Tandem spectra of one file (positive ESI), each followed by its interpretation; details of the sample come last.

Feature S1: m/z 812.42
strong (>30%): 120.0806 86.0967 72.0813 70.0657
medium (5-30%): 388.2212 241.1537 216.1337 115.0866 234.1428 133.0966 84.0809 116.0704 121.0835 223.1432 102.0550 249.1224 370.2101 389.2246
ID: By mass alone: 120.0806 C8H10N+, 116.0704 C5H10NO2+, 115.0866 C5H11N2O+, 102.0550 C4H8NO2+, 86.0967 C5H12N+, 84.0809 C5H10N+, 72.0813 C4H10N+, 70.0657 C4H8N+. Elutes at 11.0 min.

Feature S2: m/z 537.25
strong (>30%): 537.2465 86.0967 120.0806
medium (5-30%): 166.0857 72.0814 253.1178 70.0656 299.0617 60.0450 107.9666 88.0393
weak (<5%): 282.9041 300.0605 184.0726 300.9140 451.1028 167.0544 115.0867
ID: By mass alone: 120.0806 C8H10N+, 88.0393 C3H6NO2+, 86.0967 C5H12N+, 72.0814 C4H10N+, 70.0656 C4H8N+, 60.0450 C2H6NO+. Elutes at 12.1 min.

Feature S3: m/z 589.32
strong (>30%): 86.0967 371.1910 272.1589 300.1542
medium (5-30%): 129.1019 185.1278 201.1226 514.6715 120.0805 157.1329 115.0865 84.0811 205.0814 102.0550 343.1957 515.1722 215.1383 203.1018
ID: By mass alone: 120.0805 C8H10N+, 115.0865 C5H11N2O+, 102.0550 C4H8NO2+, 86.0967 C5H12N+, 84.0811 C5H10N+. Elutes at 8.9 min.

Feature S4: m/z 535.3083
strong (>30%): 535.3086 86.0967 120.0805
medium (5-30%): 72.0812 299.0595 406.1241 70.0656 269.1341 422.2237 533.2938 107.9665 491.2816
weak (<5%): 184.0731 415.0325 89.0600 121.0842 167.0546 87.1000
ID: By mass alone: 120.0805 C8H10N+, 86.0967 C5H12N+, 72.0812 C4H10N+, 70.0656 C4H8N+. Elutes at 12.3 min.

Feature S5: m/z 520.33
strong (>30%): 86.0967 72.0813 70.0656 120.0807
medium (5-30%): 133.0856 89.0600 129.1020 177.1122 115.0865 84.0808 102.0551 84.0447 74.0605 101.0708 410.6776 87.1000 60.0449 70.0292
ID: By mass alone: 120.0807 C8H10N+, 115.0865 C5H11N2O+, 102.0551 C4H8NO2+, 101.0708 C4H9N2O+, 89.0600 C4H9O2+, 86.0967 C5H12N+, 84.0808 C5H10N+, 84.0447 C4H6NO+, 74.0605 C3H8NO+, 72.0813 C4H10N+, 70.0656 C4H8N+, 70.0292 C3H4NO+, 60.0449 C2H6NO+. Elutes at 9.6 min.

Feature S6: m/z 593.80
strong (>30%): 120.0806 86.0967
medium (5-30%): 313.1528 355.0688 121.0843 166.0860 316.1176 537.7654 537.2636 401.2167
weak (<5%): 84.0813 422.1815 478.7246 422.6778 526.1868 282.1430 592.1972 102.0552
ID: By mass alone: 120.0806 C8H10N+, 86.0967 C5H12N+. Elutes at 11.9 min.

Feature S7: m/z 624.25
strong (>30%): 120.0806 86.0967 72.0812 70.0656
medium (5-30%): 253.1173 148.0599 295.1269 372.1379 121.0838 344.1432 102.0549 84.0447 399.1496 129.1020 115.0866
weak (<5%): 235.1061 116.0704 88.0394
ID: By mass alone: 120.0806 C8H10N+, 115.0866 C5H11N2O+, 102.0549 C4H8NO2+, 86.0967 C5H12N+, 84.0447 C4H6NO+, 72.0812 C4H10N+, 70.0656 C4H8N+. Elutes at 10.6 min.

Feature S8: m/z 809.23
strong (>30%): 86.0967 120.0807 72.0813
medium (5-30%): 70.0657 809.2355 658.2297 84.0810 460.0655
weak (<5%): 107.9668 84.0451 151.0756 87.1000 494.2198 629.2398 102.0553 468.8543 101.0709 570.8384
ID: By mass alone: 120.0807 C8H10N+, 86.0967 C5H12N+, 84.0810 C5H10N+, 72.0813 C4H10N+, 70.0657 C4H8N+. Elutes at 12.3 min.

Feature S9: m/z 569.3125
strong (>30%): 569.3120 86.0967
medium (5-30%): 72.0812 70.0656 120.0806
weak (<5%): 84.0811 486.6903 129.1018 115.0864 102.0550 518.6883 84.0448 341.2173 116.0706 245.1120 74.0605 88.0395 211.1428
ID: By mass alone: 120.0806 C8H10N+, 116.0706 C5H10NO2+, 115.0864 C5H11N2O+, 102.0550 C4H8NO2+, 88.0395 C3H6NO2+, 86.0967 C5H12N+, 84.0811 C5H10N+, 84.0448 C4H6NO+, 74.0605 C3H8NO+, 72.0812 C4H10N+, 70.0656 C4H8N+. Elutes at 9.7 min.

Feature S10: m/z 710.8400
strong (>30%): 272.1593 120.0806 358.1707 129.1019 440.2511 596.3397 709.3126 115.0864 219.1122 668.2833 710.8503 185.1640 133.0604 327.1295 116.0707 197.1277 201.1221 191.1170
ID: By mass alone: 120.0806 C8H10N+, 116.0707 C5H10NO2+, 115.0864 C5H11N2O+. Elutes at 9.1 min.

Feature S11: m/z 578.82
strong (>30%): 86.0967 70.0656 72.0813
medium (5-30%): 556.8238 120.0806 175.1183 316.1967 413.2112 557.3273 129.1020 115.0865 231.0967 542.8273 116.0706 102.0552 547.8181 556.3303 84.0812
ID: By mass alone: 120.0806 C8H10N+, 116.0706 C5H10NO2+, 115.0865 C5H11N2O+, 102.0552 C4H8NO2+, 86.0967 C5H12N+, 84.0812 C5H10N+, 72.0813 C4H10N+, 70.0656 C4H8N+. Elutes at 9.6 min.

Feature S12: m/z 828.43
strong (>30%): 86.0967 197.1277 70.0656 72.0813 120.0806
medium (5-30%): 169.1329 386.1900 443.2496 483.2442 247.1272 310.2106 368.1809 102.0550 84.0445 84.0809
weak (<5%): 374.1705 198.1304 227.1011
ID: By mass alone: 120.0806 C8H10N+, 102.0550 C4H8NO2+, 86.0967 C5H12N+, 84.0809 C5H10N+, 84.0445 C4H6NO+, 72.0813 C4H10N+, 70.0656 C4H8N+. Elutes at 11.3 min.

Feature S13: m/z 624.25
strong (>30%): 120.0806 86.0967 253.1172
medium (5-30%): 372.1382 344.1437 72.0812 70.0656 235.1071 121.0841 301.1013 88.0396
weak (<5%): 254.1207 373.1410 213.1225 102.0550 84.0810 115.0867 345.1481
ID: By mass alone: 120.0806 C8H10N+, 88.0396 C3H6NO2+, 86.0967 C5H12N+, 72.0812 C4H10N+, 70.0656 C4H8N+. Elutes at 10.4 min.

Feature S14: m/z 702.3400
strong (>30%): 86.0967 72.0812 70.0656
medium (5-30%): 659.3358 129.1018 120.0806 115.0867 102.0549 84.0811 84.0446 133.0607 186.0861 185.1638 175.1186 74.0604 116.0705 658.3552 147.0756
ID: By mass alone: 120.0806 C8H10N+, 116.0705 C5H10NO2+, 115.0867 C5H11N2O+, 102.0549 C4H8NO2+, 86.0967 C5H12N+, 84.0811 C5H10N+, 84.0446 C4H6NO+, 74.0604 C3H8NO+, 72.0812 C4H10N+, 70.0656 C4H8N+. Elutes at 9.3 min.

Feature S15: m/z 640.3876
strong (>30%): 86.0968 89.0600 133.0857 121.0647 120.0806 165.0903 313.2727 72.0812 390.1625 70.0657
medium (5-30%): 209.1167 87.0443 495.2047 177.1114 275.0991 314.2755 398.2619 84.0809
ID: By mass alone: 120.0806 C8H10N+, 89.0600 C4H9O2+, 87.0443 C4H7O2+, 86.0968 C5H12N+, 84.0809 C5H10N+, 72.0812 C4H10N+, 70.0657 C4H8N+. Elutes at 12.4 min.

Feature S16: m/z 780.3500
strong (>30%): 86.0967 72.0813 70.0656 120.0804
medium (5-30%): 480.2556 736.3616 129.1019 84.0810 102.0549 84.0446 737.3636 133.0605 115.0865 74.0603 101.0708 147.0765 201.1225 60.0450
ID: By mass alone: 147.0765 C5H11N2O3+, 120.0804 C8H10N+, 115.0865 C5H11N2O+, 102.0549 C4H8NO2+, 101.0708 C4H9N2O+, 86.0967 C5H12N+, 84.0810 C5H10N+, 84.0446 C4H6NO+, 74.0603 C3H8NO+, 72.0813 C4H10N+, 70.0656 C4H8N+, 60.0450 C2H6NO+. Elutes at 9.8 min.

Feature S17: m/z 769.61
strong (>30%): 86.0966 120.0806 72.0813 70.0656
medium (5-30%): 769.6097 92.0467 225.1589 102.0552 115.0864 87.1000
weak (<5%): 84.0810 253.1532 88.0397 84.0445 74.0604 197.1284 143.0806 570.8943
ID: By mass alone: 120.0806 C8H10N+, 115.0864 C5H11N2O+, 102.0552 C4H8NO2+, 86.0966 C5H12N+, 72.0813 C4H10N+, 70.0656 C4H8N+. Elutes at 12.1 min.

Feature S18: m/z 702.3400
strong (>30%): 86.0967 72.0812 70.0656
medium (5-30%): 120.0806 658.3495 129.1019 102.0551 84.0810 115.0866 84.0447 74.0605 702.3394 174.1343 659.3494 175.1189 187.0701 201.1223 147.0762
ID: By mass alone: 147.0762 C5H11N2O3+, 120.0806 C8H10N+, 115.0866 C5H11N2O+, 102.0551 C4H8NO2+, 86.0967 C5H12N+, 84.0810 C5H10N+, 84.0447 C4H6NO+, 74.0605 C3H8NO+, 72.0812 C4H10N+, 70.0656 C4H8N+. Elutes at 9.2 min.

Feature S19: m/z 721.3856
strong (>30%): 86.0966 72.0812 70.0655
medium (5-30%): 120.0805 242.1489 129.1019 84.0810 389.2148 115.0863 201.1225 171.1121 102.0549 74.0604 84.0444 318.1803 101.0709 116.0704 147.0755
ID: By mass alone: 120.0805 C8H10N+, 116.0704 C5H10NO2+, 115.0863 C5H11N2O+, 102.0549 C4H8NO2+, 101.0709 C4H9N2O+, 86.0966 C5H12N+, 84.0810 C5H10N+, 84.0444 C4H6NO+, 74.0604 C3H8NO+, 72.0812 C4H10N+, 70.0655 C4H8N+. Elutes at 9.2 min.

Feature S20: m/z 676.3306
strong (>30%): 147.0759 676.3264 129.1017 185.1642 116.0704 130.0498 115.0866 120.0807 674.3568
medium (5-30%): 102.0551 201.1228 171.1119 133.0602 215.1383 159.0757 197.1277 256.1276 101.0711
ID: By mass alone: 130.0498 C5H8NO3+, 120.0807 C8H10N+, 116.0704 C5H10NO2+, 115.0866 C5H11N2O+, 102.0551 C4H8NO2+, 101.0711 C4H9N2O+. Elutes at 9.0 min.

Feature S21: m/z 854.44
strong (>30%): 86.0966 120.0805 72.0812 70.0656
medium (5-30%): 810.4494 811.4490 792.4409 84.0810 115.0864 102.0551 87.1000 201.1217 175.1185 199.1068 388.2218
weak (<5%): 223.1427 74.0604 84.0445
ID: By mass alone: 120.0805 C8H10N+, 115.0864 C5H11N2O+, 102.0551 C4H8NO2+, 86.0966 C5H12N+, 84.0810 C5H10N+, 72.0812 C4H10N+, 70.0656 C4H8N+. Elutes at 11.2 min.

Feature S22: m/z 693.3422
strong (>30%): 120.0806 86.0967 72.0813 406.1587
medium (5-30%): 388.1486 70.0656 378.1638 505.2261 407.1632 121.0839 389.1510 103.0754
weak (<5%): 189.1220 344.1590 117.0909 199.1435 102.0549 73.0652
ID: By mass alone: 120.0806 C8H10N+, 86.0967 C5H12N+, 72.0813 C4H10N+, 70.0656 C4H8N+. Elutes at 11.3 min.

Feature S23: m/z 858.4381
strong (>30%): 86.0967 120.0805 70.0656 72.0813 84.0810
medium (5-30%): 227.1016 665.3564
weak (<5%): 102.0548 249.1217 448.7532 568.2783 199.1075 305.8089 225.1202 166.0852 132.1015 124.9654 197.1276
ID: By mass alone: 120.0805 C8H10N+, 86.0967 C5H12N+, 84.0810 C5H10N+, 72.0813 C4H10N+, 70.0656 C4H8N+. Elutes at 12.2 min.

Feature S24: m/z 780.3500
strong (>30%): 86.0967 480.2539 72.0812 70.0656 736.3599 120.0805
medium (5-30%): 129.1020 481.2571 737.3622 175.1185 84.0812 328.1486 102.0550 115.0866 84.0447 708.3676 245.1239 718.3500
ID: By mass alone: 120.0805 C8H10N+, 115.0866 C5H11N2O+, 102.0550 C4H8NO2+, 86.0967 C5H12N+, 84.0812 C5H10N+, 84.0447 C4H6NO+, 72.0812 C4H10N+, 70.0656 C4H8N+. Elutes at 9.6 min.

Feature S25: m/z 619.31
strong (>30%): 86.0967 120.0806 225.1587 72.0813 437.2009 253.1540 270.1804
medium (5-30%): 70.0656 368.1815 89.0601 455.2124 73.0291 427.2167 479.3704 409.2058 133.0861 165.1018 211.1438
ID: By mass alone: 120.0806 C8H10N+, 89.0601 C4H9O2+, 86.0967 C5H12N+, 73.0291 C3H5O2+, 72.0813 C4H10N+, 70.0656 C4H8N+. Elutes at 12.0 min.

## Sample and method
Source: Nostoc punctiforme
Instrument: Q Exactive
Preparation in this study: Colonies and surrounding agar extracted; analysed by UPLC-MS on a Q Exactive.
Sample: strain: ATCC 29133 (PCC 73102); genotype: pks2 knockout; extract: agar surrounding colonies
Title: Nostoc punctiforme ATCC 29133
